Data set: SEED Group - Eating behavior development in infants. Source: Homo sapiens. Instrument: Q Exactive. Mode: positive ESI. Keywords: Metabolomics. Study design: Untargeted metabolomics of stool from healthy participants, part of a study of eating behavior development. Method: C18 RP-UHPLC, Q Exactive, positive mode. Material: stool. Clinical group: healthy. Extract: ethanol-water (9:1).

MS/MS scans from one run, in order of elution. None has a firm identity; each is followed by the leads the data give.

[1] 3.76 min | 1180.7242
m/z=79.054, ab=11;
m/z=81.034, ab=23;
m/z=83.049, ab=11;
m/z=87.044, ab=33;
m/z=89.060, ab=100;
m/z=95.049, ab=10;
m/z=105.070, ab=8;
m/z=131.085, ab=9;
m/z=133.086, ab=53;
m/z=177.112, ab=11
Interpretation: [M+NH4]+ of C52H106O27; best candidate, uncertain: OCCOCCOCCOCCOCCOCCOCCOCCOCCOCCOCCOCCOCCOCCOCCOCCOCCOCCOCCOCCOCCOCCOCCOCCOCCOCCO. This scan alone may not settle the call. Estimated probability 0.51.
Candidates for C52H106O27 [M+NH4]+, with the chance of each: OCCOCCOCCOCCOCCOCCOCCOCCOCCOCCOCCOCCOCCOCCOCCOCCOCCOCCOCCOCCOCCOCCOCCOCCOCCOCCO (51%) | something else (49%)
Peak formulas, by exact mass: 79.054 C6H7+ | 81.034 C5H5O+ | 83.049 C5H7O+ | 87.044 C4H7O2+ | 89.060 C4H9O2+ | 95.049 C6H7O+ | 105.070 C8H9+ | 131.085 C10H11+ | 177.112 C8H17O4+

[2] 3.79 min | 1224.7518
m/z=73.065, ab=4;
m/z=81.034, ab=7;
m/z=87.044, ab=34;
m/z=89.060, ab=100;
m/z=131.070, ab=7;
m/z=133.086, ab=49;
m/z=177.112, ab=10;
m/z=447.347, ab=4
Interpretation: Likely formula C54H110O28 ([M+NH4]+, ion C54H114NO28+). Estimated probability 0.74.
Candidates for C54H110O28 [M+NH4]+, with the chance of each: heptacosaethylene glycol, OCCOCCOCCOCCOCCOCCOCCOCCOCCOCCOCCOCCOCCOCCOCCOCCOCCOCCOCCOCCOCCOCCOCCOCCOCCOCCOCCO (43%) | something else (57%)
Peak formulas, by exact mass: 73.065 C4H9O+ | 81.034 C5H5O+ | 87.044 C4H7O2+ | 89.060 C4H9O2+ | 131.070 C6H11O3+ | 177.112 C8H17O4+ | 447.347 C28H47O4+

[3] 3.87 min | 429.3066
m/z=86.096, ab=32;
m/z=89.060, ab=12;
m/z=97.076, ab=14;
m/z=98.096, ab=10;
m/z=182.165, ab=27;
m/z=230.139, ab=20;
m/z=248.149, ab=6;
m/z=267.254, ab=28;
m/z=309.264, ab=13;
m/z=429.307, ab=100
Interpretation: Likely formula C21H40N4O5 ([M+H]+, ion C21H41N4O5+). Likely class: Polypeptides. This scan alone may not settle the call. Estimated probability 0.89.
Peak formulas, by exact mass: 86.096 C5H12N+ | 97.076 C5H9N2+ | 98.096 C6H12N+ | 182.165 C10H20N3+ | 230.139 C11H20NO4+ | 248.149 C11H22NO5+ | 267.254 C15H31N4+ | 309.264 C17H33N4O+ | 429.307 C21H41N4O5+ precursor

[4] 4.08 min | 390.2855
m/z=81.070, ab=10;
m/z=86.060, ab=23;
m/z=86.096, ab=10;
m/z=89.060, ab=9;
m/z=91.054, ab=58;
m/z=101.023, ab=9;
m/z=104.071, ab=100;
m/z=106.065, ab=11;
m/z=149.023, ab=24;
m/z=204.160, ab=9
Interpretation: Tentative formulas, best first: C20H40NO6+ (score 0.65, explains 100%). Under C20H40NO6+: peaks explained: 204.160 C10H22NO3+, 149.023 C8H5O3+, 101.023 C4H5O3+, 91.054 C7H7+, 89.060 C4H9O2+, 81.070 C6H9+.

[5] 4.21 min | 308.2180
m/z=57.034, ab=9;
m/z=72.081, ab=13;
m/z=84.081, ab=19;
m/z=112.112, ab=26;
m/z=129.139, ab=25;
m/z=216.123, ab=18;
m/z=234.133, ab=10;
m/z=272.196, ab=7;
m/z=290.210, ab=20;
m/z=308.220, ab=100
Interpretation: Mass differences fit 2 H2O to 272.196. Low-mass fragments fit 129.139 C7H17N2+, 112.112 C7H14N+, 84.081 C5H10N+, 72.081 C4H10N+, 57.034 C3H5O+. Often a marker: 84.081 (lysine or pipecolate immonium); isomers are possible.

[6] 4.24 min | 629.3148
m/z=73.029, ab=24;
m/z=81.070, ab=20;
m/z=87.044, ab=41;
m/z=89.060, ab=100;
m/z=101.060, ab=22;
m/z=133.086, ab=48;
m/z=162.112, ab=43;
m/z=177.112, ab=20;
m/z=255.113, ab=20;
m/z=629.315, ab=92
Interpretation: Low-mass fragments fit 162.112 C7H16NO3+, 101.060 C5H9O2+, 89.060 C4H9O2+, 87.044 C4H7O2+, 81.070 C6H9+, 73.029 C3H5O2+. Often a marker: 89.060 (polyethylene glycol unit); isomers are possible.

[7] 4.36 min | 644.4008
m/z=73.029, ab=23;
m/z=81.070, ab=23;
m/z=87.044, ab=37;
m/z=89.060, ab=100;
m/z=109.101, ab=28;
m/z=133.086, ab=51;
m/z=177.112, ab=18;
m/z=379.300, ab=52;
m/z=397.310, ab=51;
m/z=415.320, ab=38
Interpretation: Low-mass fragments fit 109.101 C8H13+, 89.060 C4H9O2+, 87.044 C4H7O2+, 81.070 C6H9+, 73.029 C3H5O2+. Often a marker: 89.060 (polyethylene glycol unit); isomers are possible.

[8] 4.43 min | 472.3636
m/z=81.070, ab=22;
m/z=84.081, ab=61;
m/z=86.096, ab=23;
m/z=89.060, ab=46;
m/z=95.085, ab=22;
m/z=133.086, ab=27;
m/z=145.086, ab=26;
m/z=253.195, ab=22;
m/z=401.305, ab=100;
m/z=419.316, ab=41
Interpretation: Tentative composition C26H50NO6+. This scan alone may not settle the call. Estimated probability 0.84.
Peak formulas, by exact mass: 81.070 C6H9+ | 95.085 C7H11+ | 145.086 C7H13O3+ | 253.195 C19H25+ | 401.305 C26H41O3+ (H9NO3 lost) | 419.316 C26H43O4+ (2 H2O + NH3 lost)
